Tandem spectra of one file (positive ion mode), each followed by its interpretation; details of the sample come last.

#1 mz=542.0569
strong (>30%): 156.012 271.033
medium (5-30%): 92.052 [C3H10NS+] 108.044 [C6H6NO+] 157.015 209.074 267.123 272.039 273.030 293.017 295.118 297.136 363.008
Best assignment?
[M+Na]+ of C16H21N7O7S3; a weak lead is Cefminox, COC1(NC(=O)CSCC(N)C(=O)O)C(=O)N2C(C(=O)O)=C(CSc3nnnn3C)CSC21 or something close to it. Observed at 3.4 min.
Possible structures for C16H21N7O7S3 [M+Na]+ (probability): Cefminox, COC1(NC(=O)CSCC(N)C(=O)O)C(=O)N2C(C(=O)O)=C(CSc3nnnn3C)CSC21, p=42%; something else, p=58%

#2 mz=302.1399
strong (>30%): 238.087 [C15H12NO2+ loss of C2H8O2]
medium (5-30%): 159.118 [C12H15+] 172.994 182.062 [C12H8NO+] 189.031 210.057 210.094 211.065 239.090 270.114 [C16H16NO3+ loss of CH4O] 271.117
weak (<5%): 117.067 158.109 160.122 272.111
Identity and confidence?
Ion C17H20NO4+, likely [M+H]+ of C17H19NO4; structure open. Observed at 3.7 min.
Possible structures for C17H19NO4 [M+H]+ (probability): COC(=O)C1=C(C)NC(C)=C(C(=O)OC)C1c1ccccc1, p=10%; CCc1ccc(C2C(C(=O)OC)=CNC=C2C(=O)OC)cc1, p=3%; something else, p=87%

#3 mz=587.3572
strong (>30%): 177.127 [C12H17O+ (*Cc1cc(C)c(O)c(C(C)(C)C)c1)] 207.101 [C12H15O3+] 341.155
medium (5-30%): 102.068 121.065 161.061 [C10H9O2+] 163.076 [C10H11O2+] 164.079 178.130 181.083 197.079 208.107 209.080 219.139 [C14H19O2+ (*C(=O)CCc1cc(C)c(O)c(C(C)(C)C)c1)] 255.119 263.164 [C16H23O3+ (*CCOC(=O)CCc1cc(C)c(O)c(C(C)(C)C)c1)] 271.118 [C13H19O6+] 281.136 [C15H21O5+] 283.110 [C21H15O+] 285.130 [C21H17O+] 297.127 [C22H17O+] 311.151 [C16H23O6+] 313.161 325.163 [C17H25O6+] 329.161 [C16H25O7+] 330.162 345.148 558.019
Best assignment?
[M+H]+ of C34H50O8, probably Cc1cc(CCC(=O)OCCOCCOCCOC(=O)CCc2cc(C)c(O)c(C(C)(C)C)c2)cc(C(C)(C)C)c1O. Likely class: Benzene and substituted derivatives. Observed at 4.0 min.
Possible structures for C34H50O8 [M+H]+ (probability): Cc1cc(CCC(=O)OCCOCCOCCOC(=O)CCc2cc(C)c(O)c(C(C)(C)C)c2)cc(C(C)(C)C)c1O, p=79%; something else, p=21%

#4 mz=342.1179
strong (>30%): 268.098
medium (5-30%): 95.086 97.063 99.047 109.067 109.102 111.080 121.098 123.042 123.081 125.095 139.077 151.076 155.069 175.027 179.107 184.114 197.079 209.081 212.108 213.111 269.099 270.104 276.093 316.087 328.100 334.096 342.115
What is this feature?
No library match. No confident formula. Low-mass fragments fit 109.102 C8H13+. Observed at 6.1 min.

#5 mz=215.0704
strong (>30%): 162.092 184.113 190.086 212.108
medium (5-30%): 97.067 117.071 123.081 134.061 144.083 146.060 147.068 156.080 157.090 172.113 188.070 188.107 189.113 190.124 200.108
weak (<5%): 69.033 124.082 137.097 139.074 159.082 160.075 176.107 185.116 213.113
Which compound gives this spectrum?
Likely calcium adduct ion: CaC8H14N3Na+. Observed at 6.1 min.

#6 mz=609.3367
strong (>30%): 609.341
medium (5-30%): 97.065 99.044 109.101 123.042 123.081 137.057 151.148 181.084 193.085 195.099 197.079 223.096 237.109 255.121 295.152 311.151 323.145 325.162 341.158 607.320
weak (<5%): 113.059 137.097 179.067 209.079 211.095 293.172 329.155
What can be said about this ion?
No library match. No confident formula. Low-mass fragments fit 151.148 C11H19+. Observed at 9.8 min.

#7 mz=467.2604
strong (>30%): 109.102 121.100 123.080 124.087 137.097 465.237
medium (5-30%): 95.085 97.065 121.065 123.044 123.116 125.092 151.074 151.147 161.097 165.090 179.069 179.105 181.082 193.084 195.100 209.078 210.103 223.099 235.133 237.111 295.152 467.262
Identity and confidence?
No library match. No confident formula. Low-mass fragments fit 109.102 C8H13+. Observed at 10.3 min.

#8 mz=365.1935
strong (>30%): 123.042 179.069 193.084 209.079 223.095 237.110 307.152 363.182 363.208 365.192 [C18H30NaO6+ precursor]
medium (5-30%): 125.022 137.058 179.108 183.063 191.066 [C9H12NaO3+] 195.097 221.115 235.092 [C11H16NaO4+] 235.132 275.165 [C17H23O3+ loss of CH7NaO3] 279.119 [C13H20NaO5+ loss of C5H10O] 293.138 305.135 [C15H22NaO5+ loss of C3H8O] 305.167 307.116 [C14H20NaO6+ loss of C4H10] 309.165 [C15H26NaO5+ loss of C3H4O] 347.188 363.254
Identity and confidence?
Best ion formula, uncertain: C18H30NaO6+. The call may need more than this one scan. Observed at 12.6 min.

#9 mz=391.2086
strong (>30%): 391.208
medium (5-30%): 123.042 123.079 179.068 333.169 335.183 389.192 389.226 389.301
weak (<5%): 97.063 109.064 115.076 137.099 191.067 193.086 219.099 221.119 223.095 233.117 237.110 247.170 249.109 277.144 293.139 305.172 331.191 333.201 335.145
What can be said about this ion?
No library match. No confident formula. Neutral losses: C4H8 to 335.145. Observed at 13.2 min.

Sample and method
Sample origin: Homo sapiens
MS platform: maXis
Sample: method: C18 RP-UHPLC, positive ESI, Bruker maXis Impact HD; extract: 90% ethanol, resuspended in 50% methanol; run type: standard
Data set: feeding study
